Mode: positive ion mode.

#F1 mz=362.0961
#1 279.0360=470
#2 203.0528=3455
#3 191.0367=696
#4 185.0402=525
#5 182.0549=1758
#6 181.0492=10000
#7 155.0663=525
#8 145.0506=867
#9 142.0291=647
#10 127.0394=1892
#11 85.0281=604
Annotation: Small ions: 127.0394 C6H7O3+, 85.0281 C4H5O2+. Tentative formulas, best first: C14H17N3NaO7+ (score 0.31, explains 100%). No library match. RT 2.9 min.

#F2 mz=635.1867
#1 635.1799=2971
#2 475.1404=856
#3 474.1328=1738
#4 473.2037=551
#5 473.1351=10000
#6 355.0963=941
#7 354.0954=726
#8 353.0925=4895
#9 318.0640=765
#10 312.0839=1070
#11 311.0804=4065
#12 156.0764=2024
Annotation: Likely COc1cc(NS(=O)(=O)c2ccc(NC3OC(CO)C(OC4OC(CO)C(O)C(O)C4O)C(O)C3O)cc2)nc(OC)n1 or a close isomer (C24H34N4O14S, [M+H]+). RT 3.6 min.
Possible structures for C24H34N4O14S [M+H]+ (probability): COc1cc(NS(=O)(=O)c2ccc(NC3OC(CO)C(OC4OC(CO)C(O)C(O)C4O)C(O)C3O)cc2)nc(OC)n1, p=0.72; something else, p=0.28
Annotated peaks: 156.0764 C6H10N3O2+; 318.0640 C12H16NO7S+; 473.1351 C18H25N4O9S+; 474.1328 C22H24N3O7S+; 635.1799 C24H35N4O14S+ precursor

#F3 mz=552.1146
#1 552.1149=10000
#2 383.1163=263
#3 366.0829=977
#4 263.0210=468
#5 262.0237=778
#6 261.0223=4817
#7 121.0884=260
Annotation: Tentative formulas, best first: C24H26NO12S+ (score 0.15, explains 100%). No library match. RT 4.1 min.

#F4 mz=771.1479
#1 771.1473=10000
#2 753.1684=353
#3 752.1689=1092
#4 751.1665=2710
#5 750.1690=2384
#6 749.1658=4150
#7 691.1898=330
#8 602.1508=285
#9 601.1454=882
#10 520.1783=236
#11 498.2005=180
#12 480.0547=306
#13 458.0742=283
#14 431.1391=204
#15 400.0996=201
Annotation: The ion is C37H36N2NaO9S3+. This ion alone may not settle the call. Much of the strong signal is not assigned to this ion. RT 4.4 min.

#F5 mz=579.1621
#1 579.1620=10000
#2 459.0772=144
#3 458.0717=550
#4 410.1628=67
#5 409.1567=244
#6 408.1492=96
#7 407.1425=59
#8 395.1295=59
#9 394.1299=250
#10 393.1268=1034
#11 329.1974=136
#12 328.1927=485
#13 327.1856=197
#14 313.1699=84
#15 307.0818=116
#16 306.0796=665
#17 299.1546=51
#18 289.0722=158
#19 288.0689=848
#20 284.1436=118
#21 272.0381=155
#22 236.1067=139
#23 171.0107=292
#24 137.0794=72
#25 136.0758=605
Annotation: The ion is C30H31N2O6S2+. Class: Benzene and substituted derivatives. RT 4.6 min.
Possible structures for C30H31N2O6S2 [M]+ (probability): CCNc1ccc(C(=C2C=CC(=[N+](CC)Cc3cccc(S(=O)(=O)O)c3)C=C2)c2ccccc2S(=O)(=O)O)cc1, p=0.30; something else, p=0.70
Annotated peaks: 136.0758 C8H10NO+; 171.0107 C7H7O3S+; 236.1067 C16H14NO+; 272.0381 C14H10NO3S+; 284.1436 C21H18N+; 288.0689 C15H14NO3S+; 299.1546 C21H19N2+; 306.0796 C15H16NO4S+; 327.1856 C23H23N2+; 328.1927 C20H26NO3+; 393.1268 C22H21N2O3S+; 407.1425 C23H23N2O3S+; 408.1492 C20H26NO6S+; 579.1620 C30H31N2O6S2+ precursor

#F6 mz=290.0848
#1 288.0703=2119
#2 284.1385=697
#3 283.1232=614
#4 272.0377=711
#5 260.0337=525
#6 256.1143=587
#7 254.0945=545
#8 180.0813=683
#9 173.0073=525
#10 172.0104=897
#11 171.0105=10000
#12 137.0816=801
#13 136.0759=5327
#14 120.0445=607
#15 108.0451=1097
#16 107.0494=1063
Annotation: Tentative composition C15H16NO3S+. RT 4.6 min.
Annotated peaks: 107.0494 C7H7O+; 108.0451 C6H6NO+; 120.0445 C7H6NO+; 136.0759 C8H10NO+; 171.0105 C7H7O3S+; 180.0813 C13H10N+

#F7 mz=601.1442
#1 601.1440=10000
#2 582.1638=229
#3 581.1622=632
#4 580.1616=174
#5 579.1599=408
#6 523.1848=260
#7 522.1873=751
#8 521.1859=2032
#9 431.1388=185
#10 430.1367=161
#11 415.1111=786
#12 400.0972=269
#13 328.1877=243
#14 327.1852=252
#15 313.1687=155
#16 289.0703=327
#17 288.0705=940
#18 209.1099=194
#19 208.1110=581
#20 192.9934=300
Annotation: Likely formula C30H30N2O6S2 ([M+Na]+, ion C30H30N2NaO6S2+). This ion alone may not settle the call. RT 4.6 min.
Annotated peaks: 192.9934 C7H6NaO3S+; 209.1099 C11H17N2S+; 521.1859 C30H30N2NaO3S+; 523.1848 C29H28N2NaO6+; 601.1440 C30H30N2NaO6S2+ precursor

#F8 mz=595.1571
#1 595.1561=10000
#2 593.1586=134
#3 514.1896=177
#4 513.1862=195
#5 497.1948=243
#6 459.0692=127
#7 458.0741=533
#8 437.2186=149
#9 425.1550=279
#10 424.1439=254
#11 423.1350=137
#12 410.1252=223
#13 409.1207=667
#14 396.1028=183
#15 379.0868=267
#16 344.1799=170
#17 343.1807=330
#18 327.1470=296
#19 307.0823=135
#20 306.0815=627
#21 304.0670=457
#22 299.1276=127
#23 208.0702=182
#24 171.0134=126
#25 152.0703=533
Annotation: Likely formula C30H30N2O7S2 ([M+H]+, ion C30H31N2O7S2+). RT 4.7 min.
Possible structures (probability): CCNc1ccc(C(=C2C=CC(=O)C=C2S(=O)(=O)O)c2ccc(N(CC)Cc3cccc(S(=O)(=O)O)c3)cc2)cc1 as [M+H]+, p=0.39; CCNc1ccc(C(=C2C=CC(=O)C=C2S(=O)(=O)O)c2ccc(N(CC)Cc3cccc([S+](=O)(O)O)c3)cc2)cc1 as [M]+, p=0.10; CCNc1ccc(C(=C2C=CC(=O)C=C2S(=O)(=O)O)c2ccc(N(CC)Cc3ccc([S+](=O)(O)O)cc3)cc2)cc1 as [M]+, p=0.04; something else, p=0.47
Annotated peaks: 152.0703 C8H10NO2+; 304.0670 C12H18NO4S2+; 306.0815 C12H20NO4S2+; 343.1807 C23H23N2O+; 423.1350 C26H19N2O4+; 424.1439 C20H26NO7S+; 458.0741 C22H20NO6S2+; 459.0692 C21H19N2O6S2+; 513.1862 C30H29N2O4S+; 595.1561 C30H31N2O7S2+ precursor

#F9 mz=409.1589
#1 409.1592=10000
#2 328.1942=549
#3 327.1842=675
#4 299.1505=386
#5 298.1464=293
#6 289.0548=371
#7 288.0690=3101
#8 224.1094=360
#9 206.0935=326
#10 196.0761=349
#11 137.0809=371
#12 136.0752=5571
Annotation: Tentative formulas, best first: C23H25N2O3S+ (score 0.61, explains 94%). Top candidate: [M+H]+ of C23H24N2O3S. If C23H25N2O3S+: peaks explained: 327.1842 C23H23N2+, 288.0690 C15H14NO3S+, 224.1094 C12H18NOS+, 196.0761 C13H10NO+, 136.0752 C8H10NO+. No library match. RT 4.9 min.

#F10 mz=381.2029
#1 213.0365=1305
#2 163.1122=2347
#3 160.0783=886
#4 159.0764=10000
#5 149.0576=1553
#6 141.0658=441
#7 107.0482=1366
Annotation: Likely formula C19H28N2O6 ([M+H]+, ion C19H29N2O6+). RT 6.4 min.
Annotated peaks: 141.0658 C6H9N2O2+; 159.0764 C6H11N2O3+; 163.1122 C11H15O+

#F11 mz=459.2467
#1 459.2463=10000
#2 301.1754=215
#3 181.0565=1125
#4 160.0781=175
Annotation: The ion is C23H36N2NaO6+. This ion alone may not settle the call. RT 6.4 min.

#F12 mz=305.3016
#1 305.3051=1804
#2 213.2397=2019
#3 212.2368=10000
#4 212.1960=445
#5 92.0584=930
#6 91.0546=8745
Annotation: Likely Benzododecinium, CCCCCCCCCCCC[N+](C)(C)Cc1ccccc1 or a close isomer (C21H38N, [M]+). Class: Benzene and substituted derivatives. What was isolated is the M+1 isotope of that ion. RT 6.9 min.

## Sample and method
Source given for the study: food metagenome
Instrument: maXis
Study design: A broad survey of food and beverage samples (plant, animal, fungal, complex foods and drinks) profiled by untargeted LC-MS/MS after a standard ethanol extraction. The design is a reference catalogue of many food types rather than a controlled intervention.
Extract: ethanol-water (19:1)
Food category: food_source_plant
Material: Hard_candy
Method: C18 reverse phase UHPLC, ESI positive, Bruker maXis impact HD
Setting: solid material, frozen
Study: GFOP - Food - Beverage - Data set 1
